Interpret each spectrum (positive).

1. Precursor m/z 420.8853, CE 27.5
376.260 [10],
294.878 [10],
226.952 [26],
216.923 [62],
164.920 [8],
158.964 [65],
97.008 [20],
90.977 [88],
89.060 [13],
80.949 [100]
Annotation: Likely inorganic or metal-containing ion. It comes off at 4.2 min.

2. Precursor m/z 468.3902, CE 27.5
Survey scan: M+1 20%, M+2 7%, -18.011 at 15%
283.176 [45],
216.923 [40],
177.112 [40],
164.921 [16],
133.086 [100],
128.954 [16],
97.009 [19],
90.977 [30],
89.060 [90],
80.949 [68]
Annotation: C24H54NO7+; most likely C24H50O7 as [M+NH4]+. No structure assigned. Class: Organooxygen compounds. It comes off at 4.3 min.
Structure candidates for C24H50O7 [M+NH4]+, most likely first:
- Hexaethylene glycol monododecyl ether, CCCCCCCCCCCCOCCOCCOCCOCCOCCOCCO (19%)
- none of these (81%)

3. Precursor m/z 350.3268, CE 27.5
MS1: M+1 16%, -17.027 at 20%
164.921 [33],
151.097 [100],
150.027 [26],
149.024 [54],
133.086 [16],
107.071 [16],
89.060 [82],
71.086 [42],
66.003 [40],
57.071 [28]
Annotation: C19H44NO4+; most likely C19H40O4 as [M+NH4]+. No structure assigned. Class: Organooxygen compounds. It comes off at 4.1 min.
Structure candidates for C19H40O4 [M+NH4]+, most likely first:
- 2-[2-(2-tridecoxyethoxy)ethoxy]ethanol, CCCCCCCCCCCCCOCCOCCOCCO (49%)
- 2-[2-(2-tridecan-2-yloxyethoxy)ethoxy]ethanol, CCCCCCCCCCCC(C)OCCOCCOCCO (5%)
- none of these (46%)

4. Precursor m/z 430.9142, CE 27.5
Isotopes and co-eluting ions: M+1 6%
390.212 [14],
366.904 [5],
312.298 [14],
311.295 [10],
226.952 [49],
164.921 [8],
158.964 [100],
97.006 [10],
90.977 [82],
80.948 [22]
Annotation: Reads as salt cluster ion (C6H6O12Na7+). It comes off at 4.2 min.

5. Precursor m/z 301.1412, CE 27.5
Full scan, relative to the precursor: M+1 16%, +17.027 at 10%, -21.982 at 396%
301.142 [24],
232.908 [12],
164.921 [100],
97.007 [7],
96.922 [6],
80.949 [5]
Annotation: Composition C16H22NaO4+; not identified further. This ion alone may not settle the call. Some main peaks are unassigned, so the spectrum may be mixed. It comes off at 4.4 min.

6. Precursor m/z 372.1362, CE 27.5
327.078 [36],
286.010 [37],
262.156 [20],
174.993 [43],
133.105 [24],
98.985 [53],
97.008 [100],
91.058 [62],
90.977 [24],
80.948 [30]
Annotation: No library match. No formula scored well. Neutral losses: C2H7N to 327.078. The spectrum may be mixed. It comes off at 4.2 min.

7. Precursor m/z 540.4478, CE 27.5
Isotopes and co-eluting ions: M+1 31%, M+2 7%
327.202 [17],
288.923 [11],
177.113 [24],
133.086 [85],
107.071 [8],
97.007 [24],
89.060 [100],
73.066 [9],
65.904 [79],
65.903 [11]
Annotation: [M+NH4]+ of C28H58O8; a weak lead is CCCCCCCCCCCCCCOCCOCCOCCOCCOCCOCCOCCO or something close to it. Class: Organooxygen compounds. This scan alone may not settle the call. It comes off at 4.3 min.
Structure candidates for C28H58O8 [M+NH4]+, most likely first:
- CCCCCCCCCCCCCCOCCOCCOCCOCCOCCOCCOCCO (53%)
- none of these (47%)

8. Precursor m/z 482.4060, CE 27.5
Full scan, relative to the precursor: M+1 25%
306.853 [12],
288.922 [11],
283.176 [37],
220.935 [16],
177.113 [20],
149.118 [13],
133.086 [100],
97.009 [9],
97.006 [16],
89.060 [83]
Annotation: Assigned ions: 283.176 C12H27O7+, 149.118 C7H17O3+. C25H56NO7+; most likely C25H52O7 as [M+NH4]+. No structure assigned. Class: Organooxygen compounds. It comes off at 4.4 min.
Structure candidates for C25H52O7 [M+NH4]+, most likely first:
- CCCCCCCCCCCCCOCCOCCOCCOCCOCCOCCO (27%)
- CCCCCCCCCCCC(C)OCCOCCOCCOCCOCCOCCO (in silico) (8%)
- none of these (65%)

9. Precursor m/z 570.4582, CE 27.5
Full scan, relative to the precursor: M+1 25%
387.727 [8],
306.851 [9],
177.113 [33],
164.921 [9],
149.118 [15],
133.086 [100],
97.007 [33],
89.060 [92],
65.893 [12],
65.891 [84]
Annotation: [M+NH4]+ of C29H60O9; a weak lead is CCCCCCCCCCCCCOCCOCCOCCOCCOCCOCCOCCOCCO or something close to it. It comes off at 4.2 min.
Structure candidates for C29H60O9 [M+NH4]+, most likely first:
- CCCCCCCCCCCCCOCCOCCOCCOCCOCCOCCOCCOCCO (10%)
- CCCCCCCCOCCOCCOCCOCCOCCOCCOCCOCCOCCCCC (9%)
- CCCCCCCOCCOCCOCCOCCOCCOCCOCCOCCOCCCCCC (8%)
- none of these (73%)

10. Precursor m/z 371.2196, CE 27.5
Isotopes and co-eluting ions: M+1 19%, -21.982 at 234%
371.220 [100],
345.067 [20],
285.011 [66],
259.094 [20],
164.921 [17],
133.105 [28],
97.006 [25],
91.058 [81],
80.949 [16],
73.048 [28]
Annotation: Composition C21H32NaO4+; not identified further. This ion alone may not settle the call. Some main peaks are unassigned, so the spectrum may be mixed. It comes off at 4.1 min.

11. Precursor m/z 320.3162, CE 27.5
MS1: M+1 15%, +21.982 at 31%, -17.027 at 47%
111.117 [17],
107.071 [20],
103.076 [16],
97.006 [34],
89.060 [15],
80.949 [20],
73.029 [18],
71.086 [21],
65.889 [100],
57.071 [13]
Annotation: Fragments: 107.071 C4H11O3+, 71.086 C5H11+. Ion formula probably C18H42NO3+. Some main peaks are unassigned, so the spectrum may be mixed. It comes off at 4.1 min.

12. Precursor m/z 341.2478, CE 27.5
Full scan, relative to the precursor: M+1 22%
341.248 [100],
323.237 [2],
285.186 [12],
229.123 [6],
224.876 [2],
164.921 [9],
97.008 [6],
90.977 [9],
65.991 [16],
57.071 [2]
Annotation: Ion formula probably C23H33O2+. It comes off at 4.3 min.

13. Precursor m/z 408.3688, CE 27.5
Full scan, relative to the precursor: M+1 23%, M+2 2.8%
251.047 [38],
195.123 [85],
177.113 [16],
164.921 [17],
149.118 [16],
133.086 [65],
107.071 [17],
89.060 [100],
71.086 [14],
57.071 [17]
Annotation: Fragments: 195.123 C8H19O5+, 149.118 C7H17O3+, 107.071 C4H11O3+, 57.071 C4H9+. Ion formula probably C22H50NO5+. It comes off at 4.4 min.
Structure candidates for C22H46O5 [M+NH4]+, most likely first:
- 2-[2-[2-(2-tetradecoxyethoxy)ethoxy]ethoxy]ethanol, CCCCCCCCCCCCCCOCCOCCOCCOCCO (39%)
- CCCCCCCCCCCCC(C)OCCOCCOCCOCCO (in silico) (3%)
- none of these (58%)

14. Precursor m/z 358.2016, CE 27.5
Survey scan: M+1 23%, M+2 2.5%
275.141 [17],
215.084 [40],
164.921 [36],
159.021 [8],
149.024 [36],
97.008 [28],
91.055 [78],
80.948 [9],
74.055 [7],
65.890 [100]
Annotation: Ion formula probably C21H28NO4+. This scan alone may not settle the call. Some main peaks are unassigned, so the spectrum may be mixed. It comes off at 4.4 min.

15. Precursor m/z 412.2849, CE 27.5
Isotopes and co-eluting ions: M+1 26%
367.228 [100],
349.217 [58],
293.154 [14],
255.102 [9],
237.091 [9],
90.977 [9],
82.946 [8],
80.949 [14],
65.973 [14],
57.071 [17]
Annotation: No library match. Formula candidates: C26H38NO3+ 0.69. If right, neutral C26H37NO3, [M+H]+. Neutral losses: C2H7N to 367.228. By mass alone: 57.071 C4H9+. It comes off at 4.1 min.

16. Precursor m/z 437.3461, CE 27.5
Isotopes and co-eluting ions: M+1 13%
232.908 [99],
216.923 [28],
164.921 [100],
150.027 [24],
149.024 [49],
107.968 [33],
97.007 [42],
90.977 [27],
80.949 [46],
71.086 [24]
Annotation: Composition C26H46NO4+; not identified further. The selected precursor is its M+1 isotope peak. It comes off at 4.3 min.

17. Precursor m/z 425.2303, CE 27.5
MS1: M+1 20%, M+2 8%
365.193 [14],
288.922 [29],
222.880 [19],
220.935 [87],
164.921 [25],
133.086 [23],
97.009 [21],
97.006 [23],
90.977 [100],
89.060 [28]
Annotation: Composition C21H38KO6+; not identified further. This ion alone may not settle the call. Some main peaks are unassigned, so the spectrum may be mixed. It comes off at 4.2 min.

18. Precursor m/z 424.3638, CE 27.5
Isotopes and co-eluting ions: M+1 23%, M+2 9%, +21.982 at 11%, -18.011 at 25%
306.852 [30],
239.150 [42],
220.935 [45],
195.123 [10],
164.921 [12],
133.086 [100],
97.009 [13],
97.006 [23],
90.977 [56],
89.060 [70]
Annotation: [M+NH4]+ of C22H46O6; probably Laureth-5, CCCCCCCCCCCCOCCOCCOCCOCCOCCO or a near isomer. Class: Organooxygen compounds. This scan alone may not settle the call. It comes off at 4.3 min.
Structure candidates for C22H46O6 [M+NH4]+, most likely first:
- Laureth-5, CCCCCCCCCCCCOCCOCCOCCOCCOCCO (72%)
- none of these (28%)

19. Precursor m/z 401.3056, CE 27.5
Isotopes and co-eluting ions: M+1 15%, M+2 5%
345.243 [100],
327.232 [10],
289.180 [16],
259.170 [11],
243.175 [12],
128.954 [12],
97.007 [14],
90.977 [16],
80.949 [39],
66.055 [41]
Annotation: Ion formula probably C26H41O3+. It comes off at 4.4 min.

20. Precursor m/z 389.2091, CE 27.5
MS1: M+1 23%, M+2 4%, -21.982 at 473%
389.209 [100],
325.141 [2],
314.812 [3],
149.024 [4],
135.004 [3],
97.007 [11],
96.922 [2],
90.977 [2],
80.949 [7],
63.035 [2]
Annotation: Composition C24H30NaO3+; not identified further. This ion alone may not settle the call. It comes off at 4.2 min.

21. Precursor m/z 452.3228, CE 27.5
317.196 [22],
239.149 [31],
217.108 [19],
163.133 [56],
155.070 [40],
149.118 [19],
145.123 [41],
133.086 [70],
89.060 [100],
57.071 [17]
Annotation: Likely Bis[2-(2-butoxyethoxy)ethyl] hexandioate, CCCCOCCOCCOC(=O)CCCCC(=O)OCCOCCOCCCC (C22H42O8, [M+NH4]+). The spectrum may be mixed. It comes off at 4.4 min.
Structure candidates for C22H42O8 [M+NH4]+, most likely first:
- Bis[2-(2-butoxyethoxy)ethyl] hexandioate, CCCCOCCOCCOC(=O)CCCCC(=O)OCCOCCOCCCC (72%)
- none of these (28%)

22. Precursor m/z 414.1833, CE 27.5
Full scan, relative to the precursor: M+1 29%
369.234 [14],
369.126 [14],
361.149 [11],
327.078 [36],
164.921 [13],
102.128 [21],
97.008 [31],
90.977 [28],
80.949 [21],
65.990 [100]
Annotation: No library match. No formula scored well. Neutral losses: C2H7N to 369.126. By mass alone: 102.128 C6H16N+. It comes off at 4.1 min.

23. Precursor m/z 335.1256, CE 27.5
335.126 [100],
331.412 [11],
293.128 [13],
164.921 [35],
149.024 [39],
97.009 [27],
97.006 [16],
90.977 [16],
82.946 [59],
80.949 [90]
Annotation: Composition C19H20NaO4+; not identified further. This ion alone may not settle the call. Some main peaks are unassigned, so the spectrum may be mixed. The spectrum may be mixed. It comes off at 4.3 min.

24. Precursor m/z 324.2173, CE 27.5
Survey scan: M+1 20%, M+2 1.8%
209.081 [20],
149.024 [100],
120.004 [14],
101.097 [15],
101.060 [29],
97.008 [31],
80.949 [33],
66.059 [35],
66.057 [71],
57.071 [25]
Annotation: Ion formula probably C18H30NO4+. It comes off at 4.4 min.

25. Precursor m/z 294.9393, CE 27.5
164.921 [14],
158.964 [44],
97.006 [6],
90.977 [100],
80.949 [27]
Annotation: Likely inorganic or metal-containing ion. The spectrum may be mixed. It comes off at 4.3 min.

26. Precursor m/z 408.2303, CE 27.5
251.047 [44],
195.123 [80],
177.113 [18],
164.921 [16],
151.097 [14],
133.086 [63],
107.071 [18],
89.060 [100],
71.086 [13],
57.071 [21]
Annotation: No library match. No formula scored well. By mass alone: 107.071 C4H11O3+, 89.060 C4H9O2+, 57.071 C4H9+. Possible markers: 89.060 (polyethylene glycol unit). The spectrum may be mixed. It comes off at 4.4 min.

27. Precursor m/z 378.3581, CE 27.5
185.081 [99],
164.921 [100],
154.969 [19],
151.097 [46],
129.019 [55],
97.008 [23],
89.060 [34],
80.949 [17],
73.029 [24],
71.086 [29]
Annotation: Main product ions: 151.097 C6H15O4+, 73.029 C3H5O2+, 71.086 C5H11+. Ion formula probably C21H48NO4+. The spectrum may be mixed. It comes off at 4.1 min.

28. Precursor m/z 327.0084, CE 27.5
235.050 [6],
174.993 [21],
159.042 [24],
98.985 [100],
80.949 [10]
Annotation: Ion formula probably C9H19Cl3O4P+. The spectrum may be mixed. It comes off at 4.2 min.

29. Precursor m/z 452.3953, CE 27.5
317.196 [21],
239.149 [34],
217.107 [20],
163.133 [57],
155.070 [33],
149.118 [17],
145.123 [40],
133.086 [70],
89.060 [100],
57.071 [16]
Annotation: C24H54NO6+; most likely C24H50O6 as [M+NH4]+. No structure assigned. The spectrum may be mixed. It comes off at 4.4 min.
Structure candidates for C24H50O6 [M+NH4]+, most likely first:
- CCCCCCCCCCCCCCOCCOCCOCCOCCOCCO (20%)
- CCCCCCCCCCOCCOCCOCCOCCOCCOCCCC (9%)
- none of these (71%)

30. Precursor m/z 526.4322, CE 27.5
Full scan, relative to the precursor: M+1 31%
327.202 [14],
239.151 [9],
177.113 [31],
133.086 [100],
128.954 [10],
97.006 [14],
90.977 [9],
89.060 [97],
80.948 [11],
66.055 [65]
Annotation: C27H60NO8+; most likely C27H56O8 as [M+NH4]+. No structure assigned. Class: Organooxygen compounds. This scan alone may not settle the call. It comes off at 4.2 min.
Structure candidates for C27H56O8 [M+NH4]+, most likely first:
- CCCCCCCCCCCCCOCCOCCOCCOCCOCCOCCOCCO (32%)
- none of these (68%)

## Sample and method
Organism: Homo sapiens
Instrument: Thermo Q Exactive Orbitrap
Preparation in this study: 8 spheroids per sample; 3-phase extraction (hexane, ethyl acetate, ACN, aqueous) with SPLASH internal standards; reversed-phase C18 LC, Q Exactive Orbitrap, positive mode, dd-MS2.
Extract: hexane phase
Time: day 12
Material: Adipocyte spheroids
Method: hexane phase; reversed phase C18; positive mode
Treatment: adipogenic differentiation cocktail
Strain: TERT-hWA
Title: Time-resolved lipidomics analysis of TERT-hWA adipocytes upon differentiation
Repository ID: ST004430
